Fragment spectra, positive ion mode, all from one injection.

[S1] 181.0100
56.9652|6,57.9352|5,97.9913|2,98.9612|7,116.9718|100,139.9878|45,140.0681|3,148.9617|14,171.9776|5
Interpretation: Likely inorganic or metal-containing ion. Observed at 490 s.

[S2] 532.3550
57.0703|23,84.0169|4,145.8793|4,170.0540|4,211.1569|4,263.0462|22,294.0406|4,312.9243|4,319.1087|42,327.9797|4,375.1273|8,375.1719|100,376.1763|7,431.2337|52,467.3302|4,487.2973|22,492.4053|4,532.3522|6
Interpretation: Losses from the precursor: C2H7N to 487.2973. Low-mass fragments fit 57.0703 C4H9+. Formula candidates: C31H51NO4P+ (score 0.33, explains 68%). Observed at 494 s.

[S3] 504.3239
57.0704|25 [C4H9+],263.0462|20 [C13H12O4P+],319.1091|43 [C17H20O4P+],320.1122|3,375.1719|100 [C21H28O4P+],376.1750|9,431.2343|40 [C25H36O4P+],432.2378|6,487.2974|23 [C29H44O4P+],488.3009|3
Interpretation: [M+NH4]+ of C29H43O4P; best candidate, uncertain: CC(C)(C)c1cc2c(c(C(C)(C)C)c1)OP(=O)(O)Oc1c(cc(C(C)(C)C)cc1C(C)(C)C)C2. Observed at 494 s.
Chance of each structure for C29H43O4P [M+NH4]+: 0.62 CC(C)(C)c1cc2c(c(C(C)(C)C)c1)OP(=O)(O)Oc1c(cc(C(C)(C)C)cc1C(C)(C)C)C2; 0.38 something else

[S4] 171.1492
55.0547|5 [C4H7+],72.0446|55 [C3H6NO+],72.9374|6,83.0856|16 [C6H11+],88.9527|12,89.0709|88 [C3H9N2O+],89.9398|2,90.9476|2,107.9503|5,116.9717|8,125.9609|3,130.0612|5,130.1589|4,130.9657|8,139.9876|2,148.9769|29,171.1492|100 [C9H19N2O+ (precursor)]
Interpretation: [M+H]+ of C9H18N2O; best candidate, uncertain: 3-Cyclohexyl-1,1-dimethylurea, CN(C)C(=O)NC1CCCCC1. Observed at 490 s.
Chance of each structure for C9H18N2O [M+H]+: 0.58 3-Cyclohexyl-1,1-dimethylurea, CN(C)C(=O)NC1CCCCC1; 0.42 something else

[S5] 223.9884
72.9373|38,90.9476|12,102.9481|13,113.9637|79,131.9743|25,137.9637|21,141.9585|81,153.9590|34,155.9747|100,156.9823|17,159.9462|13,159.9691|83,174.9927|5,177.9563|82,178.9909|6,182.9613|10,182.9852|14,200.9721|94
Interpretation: Likely inorganic or metal-containing ion. Observed at 491 s.

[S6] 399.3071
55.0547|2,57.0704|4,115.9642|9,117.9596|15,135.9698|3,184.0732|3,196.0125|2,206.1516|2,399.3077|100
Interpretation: Ion formula probably C21H44NaO5+. This ion alone may not settle the call. Observed at 492 s.

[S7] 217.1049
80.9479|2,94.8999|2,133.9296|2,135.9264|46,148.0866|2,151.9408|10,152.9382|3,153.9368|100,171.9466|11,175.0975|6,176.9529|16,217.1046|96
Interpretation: Likely inorganic or metal-containing ion. Observed at 490 s.

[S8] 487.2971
57.0703|41 [C4H9+],263.0464|40 [C13H12O4P+],264.0502|2,319.1090|54 [C17H20O4P+],320.1127|5,375.1718|100 [C21H28O4P+],376.1752|10,431.2338|17 [C25H36O4P+],432.2386|3
Interpretation: [M+H]+ of C29H43O4P; best candidate, uncertain: CC(C)(C)c1cc2c(c(C(C)(C)C)c1)OP(=O)(O)Oc1c(cc(C(C)(C)C)cc1C(C)(C)C)C2. Observed at 493 s.
Chance of each structure for C29H43O4P [M+H]+: 0.53 CC(C)(C)c1cc2c(c(C(C)(C)C)c1)OP(=O)(O)Oc1c(cc(C(C)(C)C)cc1C(C)(C)C)C2; 0.04 CC(C)(C)c1ccc2c(C(C)(C)C)c1Cc1c(C(C)(C)C)ccc(c1C(C)(C)C)OP(=O)(O)O2; 0.04 COP1(=O)Oc2c(cc(C(C)(C)C)cc2C(C)(C)C)-c2cc(C(C)(C)C)cc(C(C)(C)C)c2O1; 0.04 CC(C)(C)c1cc2c(c(C(C)(C)C)c1)Cc1c(cc(C(C)(C)C)cc1C(C)(C)C)OP(=O)(O)O2; 0.35 something else

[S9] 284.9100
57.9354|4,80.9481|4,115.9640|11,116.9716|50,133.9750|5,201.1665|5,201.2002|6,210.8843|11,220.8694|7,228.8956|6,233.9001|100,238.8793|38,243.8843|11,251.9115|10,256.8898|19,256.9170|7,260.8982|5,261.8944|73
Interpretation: Likely inorganic or metal-containing ion. Observed at 490 s.

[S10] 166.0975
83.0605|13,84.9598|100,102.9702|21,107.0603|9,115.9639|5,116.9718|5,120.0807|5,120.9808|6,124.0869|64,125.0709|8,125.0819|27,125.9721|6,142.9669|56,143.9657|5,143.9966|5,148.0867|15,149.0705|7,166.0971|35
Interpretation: Ion formula probably C8H12N3O+. Some main peaks are unassigned, so the spectrum may be mixed. Observed at 490 s.

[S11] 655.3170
55.0547|6 [C4H7+],56.0854|4,57.0702|18 [C4H9+],83.0493|100 [C5H7O+],83.0735|5,147.1165|10 [C11H15+],175.0148|34 [C6H8O4P+],181.0259|80 [C5H10O5P+],227.0468|37 [C10H12O4P+],257.0585|8 [C11H14O5P+],283.1087|11 [C14H20O4P+],313.1196|86 [C15H22O5P+],369.1847|43,543.1896|30 [C25H37O9P2+],544.1905|5,578.9702|5,599.2498|44,655.3122|21 [C33H53O9P2+ (precursor)]
Interpretation: Ion formula probably C33H53O9P2+. Observed at 492 s.
Chance of each structure for C33H52O9P2 [M+H]+: 0.13 CC(C)(C)c1ccc(OP(=O)(O)OCC2(CO)COP(=O)(Oc3ccc(C(C)(C)C)cc3C(C)(C)C)OC2)c(C(C)(C)C)c1 (in silico); 0.87 something else

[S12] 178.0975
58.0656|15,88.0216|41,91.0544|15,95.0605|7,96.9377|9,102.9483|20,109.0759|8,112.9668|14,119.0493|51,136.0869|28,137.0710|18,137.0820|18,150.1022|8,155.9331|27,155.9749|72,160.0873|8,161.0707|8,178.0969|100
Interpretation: Ion formula probably C9H12N3O+. This spectrum alone may not be enough to confirm it. Observed at 489 s.

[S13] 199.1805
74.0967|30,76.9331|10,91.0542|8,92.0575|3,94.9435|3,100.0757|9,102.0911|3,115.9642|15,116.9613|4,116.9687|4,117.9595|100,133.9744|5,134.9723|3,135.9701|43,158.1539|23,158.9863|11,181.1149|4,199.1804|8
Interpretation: Ion formula probably C11H23N2O+. Some main peaks are unassigned, so the spectrum may be mixed. Observed at 493 s.

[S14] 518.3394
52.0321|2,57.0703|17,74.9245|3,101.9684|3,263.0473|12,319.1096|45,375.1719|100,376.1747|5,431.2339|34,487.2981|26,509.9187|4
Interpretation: Losses from the precursor: CH5N to 487.2981. Formula candidates: C30H49NO4P+ (score 0.87, explains 79%). If right, neutral C30H48NO4P, [M+H]+. Under C30H49NO4P+: peaks explained: 487.2981 C29H44O4P+, 431.2339 C25H36O4P+, 375.1719 C21H28O4P+, 319.1096 C17H20O4P+, 263.0473 C13H12O4P+, 57.0703 C4H9+. Observed at 493 s.

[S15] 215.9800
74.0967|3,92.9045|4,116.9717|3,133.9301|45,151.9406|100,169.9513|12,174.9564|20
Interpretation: Likely inorganic or metal-containing ion. Observed at 489 s.

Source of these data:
Source given for the study: food fermentation metagenome
Mass spectrometer: Q Exactive
Preparation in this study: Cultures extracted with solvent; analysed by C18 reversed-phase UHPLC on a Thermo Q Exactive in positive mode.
Method: C18 RP-UHPLC positive, Q Exactive
Title: cheese cultures - Jan 2018
MassIVE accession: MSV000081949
